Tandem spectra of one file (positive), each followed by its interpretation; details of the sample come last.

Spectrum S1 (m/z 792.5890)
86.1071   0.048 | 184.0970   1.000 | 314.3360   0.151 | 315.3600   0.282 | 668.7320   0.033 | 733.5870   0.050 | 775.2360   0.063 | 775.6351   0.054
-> A weak lead: PC O-38:6, C46H82NO7P, [M+H]+. This scan alone may not settle the call. Estimated probability 0.63. Retention time: 34.0 min.
Peaks: 184.0970 C9H14NO3+; 733.5870 C45H82O5P+

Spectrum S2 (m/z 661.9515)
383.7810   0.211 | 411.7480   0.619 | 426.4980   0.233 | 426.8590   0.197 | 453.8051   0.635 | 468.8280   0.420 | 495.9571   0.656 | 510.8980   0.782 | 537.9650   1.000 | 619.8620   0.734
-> Reads as inorganic or metal-containing ion. Estimated probability 0.65. Retention time: 33.9 min.

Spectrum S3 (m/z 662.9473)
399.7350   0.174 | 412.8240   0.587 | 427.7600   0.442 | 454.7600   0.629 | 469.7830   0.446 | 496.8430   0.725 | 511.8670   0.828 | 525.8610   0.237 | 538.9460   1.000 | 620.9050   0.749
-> Reads as inorganic or metal-containing ion. Estimated probability 0.65. Retention time: 34.0 min.

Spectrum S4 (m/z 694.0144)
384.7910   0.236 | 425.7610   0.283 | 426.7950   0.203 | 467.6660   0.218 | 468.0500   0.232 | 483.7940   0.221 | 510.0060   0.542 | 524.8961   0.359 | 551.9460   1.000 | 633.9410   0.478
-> Reads as inorganic or metal-containing ion. Estimated probability 0.65. Retention time: 34.0 min.

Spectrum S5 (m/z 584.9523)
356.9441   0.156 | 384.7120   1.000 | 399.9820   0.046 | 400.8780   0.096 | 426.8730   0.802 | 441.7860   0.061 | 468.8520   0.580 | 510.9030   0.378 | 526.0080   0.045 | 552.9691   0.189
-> Reads as inorganic or metal-containing ion. Estimated probability 0.65. Retention time: 34.0 min.

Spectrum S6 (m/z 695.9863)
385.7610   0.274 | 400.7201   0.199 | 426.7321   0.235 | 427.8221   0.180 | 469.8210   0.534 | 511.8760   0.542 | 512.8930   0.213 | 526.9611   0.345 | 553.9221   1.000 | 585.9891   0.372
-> Reads as inorganic or metal-containing ion. Estimated probability 0.65. Retention time: 34.0 min.

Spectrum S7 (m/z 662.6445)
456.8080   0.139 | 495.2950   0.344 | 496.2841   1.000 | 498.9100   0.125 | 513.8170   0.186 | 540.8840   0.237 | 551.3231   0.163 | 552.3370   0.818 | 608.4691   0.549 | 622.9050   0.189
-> Composition C43H84NO3+; not identified further. This scan alone may not settle the call. Some main peaks are unassigned, so the spectrum may be mixed. Retention time: 34.0 min.

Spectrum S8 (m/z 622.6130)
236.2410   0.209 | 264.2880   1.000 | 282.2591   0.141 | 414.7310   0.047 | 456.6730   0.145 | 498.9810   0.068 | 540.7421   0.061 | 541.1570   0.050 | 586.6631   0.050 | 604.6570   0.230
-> Tentative composition C40H80NO3+. Some main peaks are unassigned, so the spectrum may be mixed. Retention time: 34.0 min.

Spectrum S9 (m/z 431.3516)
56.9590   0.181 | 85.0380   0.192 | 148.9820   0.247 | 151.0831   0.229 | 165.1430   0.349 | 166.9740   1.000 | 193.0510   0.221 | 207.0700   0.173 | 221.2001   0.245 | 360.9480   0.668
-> Unassigned. Retention time: 34.0 min.

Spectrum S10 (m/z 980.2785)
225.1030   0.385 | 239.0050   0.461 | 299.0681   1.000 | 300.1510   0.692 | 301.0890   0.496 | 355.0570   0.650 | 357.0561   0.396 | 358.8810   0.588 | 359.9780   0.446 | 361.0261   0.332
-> Reads as siloxane background ion. This scan alone may not settle the call. Estimated probability 0.93. Retention time: 34.0 min.

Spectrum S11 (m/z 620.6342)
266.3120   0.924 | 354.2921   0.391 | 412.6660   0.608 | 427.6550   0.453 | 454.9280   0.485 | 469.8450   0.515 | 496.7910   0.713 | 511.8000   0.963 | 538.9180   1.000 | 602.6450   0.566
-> Reads as inorganic or metal-containing ion. Estimated probability 0.65. Retention time: 34.0 min.

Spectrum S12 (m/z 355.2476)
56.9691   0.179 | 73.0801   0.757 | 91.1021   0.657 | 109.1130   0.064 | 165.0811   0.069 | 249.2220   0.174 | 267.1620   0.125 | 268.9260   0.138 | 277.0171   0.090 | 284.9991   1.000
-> Reads as siloxane background ion. This scan alone may not settle the call. Estimated probability 0.93. Retention time: 33.9 min.

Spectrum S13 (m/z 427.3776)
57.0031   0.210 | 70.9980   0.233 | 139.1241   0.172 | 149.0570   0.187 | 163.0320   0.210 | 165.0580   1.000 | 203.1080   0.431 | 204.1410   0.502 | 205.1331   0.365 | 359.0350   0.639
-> Tentative composition C26H51O4+. This scan alone may not settle the call. Some main peaks are unassigned, so the spectrum may be mixed. Retention time: 34.0 min.

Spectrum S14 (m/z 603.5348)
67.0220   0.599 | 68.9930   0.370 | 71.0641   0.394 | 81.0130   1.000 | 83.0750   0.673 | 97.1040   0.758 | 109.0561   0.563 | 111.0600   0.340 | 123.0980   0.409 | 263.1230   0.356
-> Tentative composition C39H71O4+. This scan alone may not settle the call. Retention time: 34.0 min.

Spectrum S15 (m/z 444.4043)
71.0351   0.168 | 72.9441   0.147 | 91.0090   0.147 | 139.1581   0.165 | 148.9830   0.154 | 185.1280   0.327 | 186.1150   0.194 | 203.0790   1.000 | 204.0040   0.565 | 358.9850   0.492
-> Composition C26H54NO4+; not identified further. This scan alone may not settle the call. Some main peaks are unassigned, so the spectrum may be mixed. Retention time: 34.0 min.

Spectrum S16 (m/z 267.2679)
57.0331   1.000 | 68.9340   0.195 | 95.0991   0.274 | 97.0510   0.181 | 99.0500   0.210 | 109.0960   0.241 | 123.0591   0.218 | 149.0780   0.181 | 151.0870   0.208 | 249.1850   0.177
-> Tentative composition C18H35O+. Some main peaks are unassigned, so the spectrum may be mixed. Retention time: 34.0 min.

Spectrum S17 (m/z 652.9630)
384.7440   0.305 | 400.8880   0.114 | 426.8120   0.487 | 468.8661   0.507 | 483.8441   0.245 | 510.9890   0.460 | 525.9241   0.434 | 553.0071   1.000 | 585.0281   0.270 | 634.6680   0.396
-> Reads as inorganic or metal-containing ion. Estimated probability 0.65. Retention time: 34.0 min.

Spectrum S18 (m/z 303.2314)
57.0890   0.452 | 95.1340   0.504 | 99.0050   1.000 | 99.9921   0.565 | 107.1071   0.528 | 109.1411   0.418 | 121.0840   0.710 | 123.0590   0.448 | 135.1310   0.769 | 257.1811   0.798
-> No annotation. Retention time: 34.0 min.

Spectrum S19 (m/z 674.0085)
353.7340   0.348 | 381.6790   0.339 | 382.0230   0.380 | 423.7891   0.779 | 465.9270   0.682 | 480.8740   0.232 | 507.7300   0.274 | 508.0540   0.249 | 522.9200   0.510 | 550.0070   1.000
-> Reads as inorganic or metal-containing ion. Estimated probability 0.65. Retention time: 33.9 min.

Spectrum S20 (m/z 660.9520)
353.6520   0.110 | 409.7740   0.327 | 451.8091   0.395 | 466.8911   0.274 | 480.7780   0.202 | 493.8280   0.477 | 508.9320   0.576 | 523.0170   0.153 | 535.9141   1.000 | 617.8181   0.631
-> Reads as inorganic or metal-containing ion. Estimated probability 0.65. Retention time: 34.0 min.

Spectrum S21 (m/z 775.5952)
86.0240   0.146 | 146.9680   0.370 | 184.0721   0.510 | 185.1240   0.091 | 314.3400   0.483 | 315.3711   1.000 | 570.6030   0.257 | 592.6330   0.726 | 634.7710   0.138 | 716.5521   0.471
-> Tentative composition C42H84N2O8P+. Retention time: 34.0 min.

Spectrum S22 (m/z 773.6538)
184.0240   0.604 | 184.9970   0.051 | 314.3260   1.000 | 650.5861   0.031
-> Tentative composition C44H90N2O6P+. Retention time: 34.0 min.

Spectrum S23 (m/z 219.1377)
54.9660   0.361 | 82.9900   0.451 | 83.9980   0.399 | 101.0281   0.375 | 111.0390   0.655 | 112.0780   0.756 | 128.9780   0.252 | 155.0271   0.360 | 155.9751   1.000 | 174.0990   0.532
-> Tentative composition C14H19O2+. This scan alone may not settle the call. Some main peaks are unassigned, so the spectrum may be mixed. Retention time: 34.0 min.

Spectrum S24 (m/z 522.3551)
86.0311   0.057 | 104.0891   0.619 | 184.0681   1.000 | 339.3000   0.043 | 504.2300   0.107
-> Tentative composition C26H53NO7P+. Some main peaks are unassigned, so the spectrum may be mixed. Retention time: 33.9 min.

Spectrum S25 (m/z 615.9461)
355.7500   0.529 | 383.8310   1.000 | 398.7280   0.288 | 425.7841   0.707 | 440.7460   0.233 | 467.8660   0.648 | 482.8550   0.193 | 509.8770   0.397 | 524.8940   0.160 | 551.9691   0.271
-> Reads as inorganic or metal-containing ion. Estimated probability 0.65. Retention time: 34.0 min.

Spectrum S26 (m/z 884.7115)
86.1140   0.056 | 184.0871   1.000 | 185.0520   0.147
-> Tentative composition C51H99NO8P+. This scan alone may not settle the call. Estimated probability 0.70. Retention time: 33.9 min.
Peaks: 184.0871 C13H12O+•

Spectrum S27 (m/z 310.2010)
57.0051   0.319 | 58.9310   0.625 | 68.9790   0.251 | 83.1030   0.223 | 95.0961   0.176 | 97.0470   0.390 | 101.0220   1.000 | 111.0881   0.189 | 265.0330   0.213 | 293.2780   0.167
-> Tentative composition C17H28NO4+. Some main peaks are unassigned, so the spectrum may be mixed. Retention time: 34.0 min.

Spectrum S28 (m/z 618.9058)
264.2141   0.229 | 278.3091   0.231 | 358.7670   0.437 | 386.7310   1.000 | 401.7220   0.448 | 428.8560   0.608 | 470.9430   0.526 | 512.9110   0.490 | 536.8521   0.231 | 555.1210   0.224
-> Reads as inorganic or metal-containing ion. Estimated probability 0.65. Retention time: 33.9 min.

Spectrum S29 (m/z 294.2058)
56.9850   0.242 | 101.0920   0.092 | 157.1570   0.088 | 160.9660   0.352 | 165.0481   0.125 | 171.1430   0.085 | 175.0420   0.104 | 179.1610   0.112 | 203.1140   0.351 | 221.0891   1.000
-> Tentative composition C17H28NO3+. This scan alone may not settle the call. Some main peaks are unassigned, so the spectrum may be mixed. Retention time: 34.0 min.

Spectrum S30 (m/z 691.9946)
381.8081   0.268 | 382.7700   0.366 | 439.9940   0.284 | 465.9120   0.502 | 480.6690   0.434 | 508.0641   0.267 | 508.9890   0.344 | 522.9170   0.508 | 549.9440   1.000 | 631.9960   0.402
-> Reads as inorganic or metal-containing ion. Estimated probability 0.65. Retention time: 34.0 min.

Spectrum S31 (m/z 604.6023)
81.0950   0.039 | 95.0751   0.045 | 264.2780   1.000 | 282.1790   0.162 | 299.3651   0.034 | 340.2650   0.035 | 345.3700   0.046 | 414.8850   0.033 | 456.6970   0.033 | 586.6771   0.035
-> Tentative composition C40H78NO2+. This scan alone may not settle the call. Some main peaks are unassigned, so the spectrum may be mixed. Retention time: 34.0 min.

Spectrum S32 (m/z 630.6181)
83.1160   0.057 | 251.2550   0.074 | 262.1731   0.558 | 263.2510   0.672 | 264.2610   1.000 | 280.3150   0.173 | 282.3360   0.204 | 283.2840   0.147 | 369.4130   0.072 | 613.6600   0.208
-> Tentative composition C42H80NO2+. This scan alone may not settle the call. Some main peaks are unassigned, so the spectrum may be mixed. Retention time: 33.9 min.

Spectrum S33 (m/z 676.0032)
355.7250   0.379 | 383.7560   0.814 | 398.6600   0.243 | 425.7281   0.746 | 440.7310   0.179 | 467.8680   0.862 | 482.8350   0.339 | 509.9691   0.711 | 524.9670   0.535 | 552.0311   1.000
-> Reads as inorganic or metal-containing ion. Estimated probability 0.65. Retention time: 34.0 min.

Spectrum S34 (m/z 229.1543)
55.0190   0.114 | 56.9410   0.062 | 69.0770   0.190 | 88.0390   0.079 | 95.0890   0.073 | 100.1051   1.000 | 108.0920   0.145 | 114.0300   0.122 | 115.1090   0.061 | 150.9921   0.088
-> Tentative composition C11H21N2O3+. This scan alone may not settle the call. Retention time: 34.0 min.

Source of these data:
Sample origin: Homo sapiens
Acquired on: Orbitrap Eclipse
Method: MS/MS in quadrupole linear ion trap
Material: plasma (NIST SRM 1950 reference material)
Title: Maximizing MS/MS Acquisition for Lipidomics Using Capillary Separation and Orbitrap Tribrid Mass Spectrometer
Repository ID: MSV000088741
